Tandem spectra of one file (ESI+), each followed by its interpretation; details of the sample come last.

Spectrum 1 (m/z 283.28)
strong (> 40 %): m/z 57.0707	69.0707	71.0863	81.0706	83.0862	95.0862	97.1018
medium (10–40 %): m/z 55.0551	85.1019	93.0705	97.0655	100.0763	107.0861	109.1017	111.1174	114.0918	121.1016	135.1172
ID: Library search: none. Formula: undetermined. By mass alone: 83.0862 C6H11+, 81.0706 C6H9+, 71.0863 C5H11+, 69.0707 C5H9+, 57.0707 C4H9+, 55.0551 C4H7+. Elutes at 7.6 min.

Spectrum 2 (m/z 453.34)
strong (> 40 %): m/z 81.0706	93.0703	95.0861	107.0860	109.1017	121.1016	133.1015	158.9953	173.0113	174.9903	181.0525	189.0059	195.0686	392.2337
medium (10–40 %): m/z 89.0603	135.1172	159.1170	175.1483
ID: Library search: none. Formula: undetermined. By mass alone: 109.1017 C8H13+, 107.0860 C8H11+, 95.0861 C7H11+, 93.0703 C7H9+, 89.0603 C4H9O2+, 81.0706 C6H9+. Elutes at 7.6 min.

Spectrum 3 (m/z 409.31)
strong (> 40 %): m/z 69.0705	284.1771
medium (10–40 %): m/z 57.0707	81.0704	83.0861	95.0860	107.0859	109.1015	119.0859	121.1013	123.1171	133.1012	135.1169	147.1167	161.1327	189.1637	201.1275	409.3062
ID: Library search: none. Formula: undetermined. By mass alone: 119.0859 C9H11+, 109.1015 C8H13+, 107.0859 C8H11+, 95.0860 C7H11+, 83.0861 C6H11+, 81.0704 C6H9+, 69.0705 C5H9+, 57.0707 C4H9+. Elutes at 7.7 min.

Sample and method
Organism or sample type: Euphorbiaceae
Mass spectrometer: Q-Exactive Plus
Preparation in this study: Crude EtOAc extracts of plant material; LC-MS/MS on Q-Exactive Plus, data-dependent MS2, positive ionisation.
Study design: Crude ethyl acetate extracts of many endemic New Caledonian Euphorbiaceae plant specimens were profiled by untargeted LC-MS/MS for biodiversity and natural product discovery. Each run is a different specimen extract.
Material: plant crude extract
Extract: ethyl acetate
Method: Q-Exactive Plus, ddMS2, positive mode
Setting: New Caledonia
Study: New Caledonian Euphorbiaceae part2
MassIVE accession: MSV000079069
